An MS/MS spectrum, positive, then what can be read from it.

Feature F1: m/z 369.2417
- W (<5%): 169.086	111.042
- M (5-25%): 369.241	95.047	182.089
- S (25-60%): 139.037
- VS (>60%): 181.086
Tentative formulas, best first: C22H34NaO3+, score 0.13. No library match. Elutes at 676 s.

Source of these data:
Organism: Photorhabdus
MS platform: impact
Preparation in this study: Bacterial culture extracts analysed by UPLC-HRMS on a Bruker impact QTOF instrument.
Title: Xenorhabdus Photorhabdus GoetheUni
Keywords: Xenorhabdus, Photorhabus
